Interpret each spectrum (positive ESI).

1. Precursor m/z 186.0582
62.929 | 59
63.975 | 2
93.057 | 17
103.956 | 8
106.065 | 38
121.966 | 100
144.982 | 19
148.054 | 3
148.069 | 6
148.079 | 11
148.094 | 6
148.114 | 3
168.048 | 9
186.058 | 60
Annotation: Likely metal adduct ion. Retention time: 17.0 min.

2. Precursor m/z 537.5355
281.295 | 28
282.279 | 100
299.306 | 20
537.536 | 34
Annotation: Likely N-[2-(hexadecanoylamino)ethyl]hexadecanamide, CCCCCCCCCCCCCCCC(=O)NCCNC(=O)CCCCCCCCCCCCCCC or a close isomer (C34H68N2O2, [M+H]+). Class: Fatty Acyls. Retention time: 17.0 min.
Possible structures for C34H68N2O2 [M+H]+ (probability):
- N-[2-(hexadecanoylamino)ethyl]hexadecanamide, CCCCCCCCCCCCCCCC(=O)NCCNC(=O)CCCCCCCCCCCCCCC 73%
- 2-hexyl-N-[2-(2-hexyldecanoylamino)ethyl]decanamide, CCCCCCCCC(CCCCCC)C(=O)NCCNC(=O)C(CCCCCC)CCCCCCCC 4%
- none of these 23%
Peaks:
- m/z 281.295 C18H37N2+
- m/z 282.279 C18H36NO+
- m/z 299.306 C18H39N2O+
- m/z 537.536 C34H69N2O2+ (precursor)

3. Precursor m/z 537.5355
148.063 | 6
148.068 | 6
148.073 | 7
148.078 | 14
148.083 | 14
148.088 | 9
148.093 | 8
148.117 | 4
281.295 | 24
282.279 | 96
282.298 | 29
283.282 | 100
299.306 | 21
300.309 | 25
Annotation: Tentative composition C34H69N2O2+. Much of the strong signal is not assigned to this ion. Retention time: 17.0 min.

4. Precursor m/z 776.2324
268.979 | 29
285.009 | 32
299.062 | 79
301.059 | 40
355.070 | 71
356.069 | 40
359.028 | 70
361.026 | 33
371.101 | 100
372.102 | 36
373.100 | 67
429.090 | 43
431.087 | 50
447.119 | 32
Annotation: Likely siloxane background ion. This scan alone may not settle the call. Retention time: 17.0 min.

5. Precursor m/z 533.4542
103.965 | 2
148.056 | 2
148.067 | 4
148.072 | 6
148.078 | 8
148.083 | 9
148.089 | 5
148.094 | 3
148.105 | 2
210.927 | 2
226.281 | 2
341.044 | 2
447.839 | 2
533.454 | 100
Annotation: The ion is C32H62NaO4+. Another ion of the same compound would help confirm this. Retention time: 17.0 min.

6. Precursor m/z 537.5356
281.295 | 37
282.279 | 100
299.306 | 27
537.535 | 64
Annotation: Likely N-[2-(hexadecanoylamino)ethyl]hexadecanamide, CCCCCCCCCCCCCCCC(=O)NCCNC(=O)CCCCCCCCCCCCCCC or a close isomer (C34H68N2O2, [M+H]+). Class: Fatty Acyls. Retention time: 17.1 min.
Possible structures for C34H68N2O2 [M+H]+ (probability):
- N-[2-(hexadecanoylamino)ethyl]hexadecanamide, CCCCCCCCCCCCCCCC(=O)NCCNC(=O)CCCCCCCCCCCCCCC 72%
- 2-hexyl-N-[2-(2-hexyldecanoylamino)ethyl]decanamide, CCCCCCCCC(CCCCCC)C(=O)NCCNC(=O)C(CCCCCC)CCCCCCCC 4%
- none of these 24%
Peaks:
- m/z 281.295 C18H37N2+
- m/z 282.279 C18H36NO+
- m/z 299.306 C18H39N2O+
- m/z 537.535 C34H69N2O2+ (precursor)

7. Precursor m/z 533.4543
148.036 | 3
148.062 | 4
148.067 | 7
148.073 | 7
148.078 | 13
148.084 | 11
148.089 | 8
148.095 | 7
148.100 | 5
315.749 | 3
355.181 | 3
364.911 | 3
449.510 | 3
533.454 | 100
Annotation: The ion is C32H62NaO4+. Another ion of the same compound would help confirm this. Retention time: 17.1 min.

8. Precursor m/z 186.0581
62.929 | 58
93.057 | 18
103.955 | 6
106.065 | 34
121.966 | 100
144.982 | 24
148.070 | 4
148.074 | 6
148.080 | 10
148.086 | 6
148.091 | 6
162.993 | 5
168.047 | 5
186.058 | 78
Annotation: Likely metal adduct ion. Retention time: 17.1 min.

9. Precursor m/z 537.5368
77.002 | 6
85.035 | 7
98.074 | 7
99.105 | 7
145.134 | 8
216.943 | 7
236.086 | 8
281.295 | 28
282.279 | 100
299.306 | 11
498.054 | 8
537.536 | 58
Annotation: [M+H]+ of C34H68N2O2; a weak lead is N-[2-(hexadecanoylamino)ethyl]hexadecanamide, CCCCCCCCCCCCCCCC(=O)NCCNC(=O)CCCCCCCCCCCCCCC or something close to it. Retention time: 17.1 min.
Possible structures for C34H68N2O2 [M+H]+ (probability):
- N-[2-(hexadecanoylamino)ethyl]hexadecanamide, CCCCCCCCCCCCCCCC(=O)NCCNC(=O)CCCCCCCCCCCCCCC 55%
- none of these 45%
Peaks:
- m/z 281.295 C18H37N2+
- m/z 282.279 C18H36NO+
- m/z 299.306 C18H39N2O+
- m/z 537.536 C34H69N2O2+ (precursor)

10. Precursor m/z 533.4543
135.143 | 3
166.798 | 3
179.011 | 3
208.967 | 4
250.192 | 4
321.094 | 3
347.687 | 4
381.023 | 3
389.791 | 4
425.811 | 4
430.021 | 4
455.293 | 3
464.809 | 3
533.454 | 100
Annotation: The ion is C32H62NaO4+. Another ion of the same compound would help confirm this. Retention time: 17.1 min.

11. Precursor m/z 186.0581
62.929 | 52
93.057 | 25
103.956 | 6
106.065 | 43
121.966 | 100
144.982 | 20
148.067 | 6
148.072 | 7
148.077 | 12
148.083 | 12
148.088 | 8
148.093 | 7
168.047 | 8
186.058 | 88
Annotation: Likely metal adduct ion. Retention time: 17.2 min.

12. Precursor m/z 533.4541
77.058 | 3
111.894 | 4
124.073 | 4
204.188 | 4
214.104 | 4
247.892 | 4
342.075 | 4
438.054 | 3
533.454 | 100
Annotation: The ion is C32H62NaO4+. Another ion of the same compound would help confirm this. Retention time: 17.2 min.

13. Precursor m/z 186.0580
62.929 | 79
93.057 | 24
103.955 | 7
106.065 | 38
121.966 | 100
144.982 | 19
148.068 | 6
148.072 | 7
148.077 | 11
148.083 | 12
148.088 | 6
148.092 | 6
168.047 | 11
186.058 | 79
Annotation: Likely metal adduct ion. Retention time: 17.2 min.

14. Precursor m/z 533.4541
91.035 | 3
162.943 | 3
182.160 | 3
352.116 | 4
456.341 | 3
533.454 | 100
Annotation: Tentative composition C32H62NaO4+. Another ion of the same compound would help confirm this. Retention time: 17.2 min.

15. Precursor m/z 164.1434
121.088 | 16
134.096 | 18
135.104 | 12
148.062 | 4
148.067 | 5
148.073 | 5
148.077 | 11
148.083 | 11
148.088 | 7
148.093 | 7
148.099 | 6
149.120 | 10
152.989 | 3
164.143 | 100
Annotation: The ion is C11H18N+. This scan alone may not settle the call. Retention time: 17.3 min.

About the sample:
Species: Escherichia coli
MS platform: Orbitrap Fusion Lumos
Preparation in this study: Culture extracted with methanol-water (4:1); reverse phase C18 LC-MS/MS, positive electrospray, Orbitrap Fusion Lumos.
Sample: material: bacterial culture; strain: BL21(DE3); extract: methanol-water (4:1); method: C18 reverse phase, positive ESI, Orbitrap Fusion Lumos; bile acid set: unconjugated (CD); treatment: cholic acid and deoxycholic acid; genotype: expressing Bifidobacterium bile salt hydrolase
Study: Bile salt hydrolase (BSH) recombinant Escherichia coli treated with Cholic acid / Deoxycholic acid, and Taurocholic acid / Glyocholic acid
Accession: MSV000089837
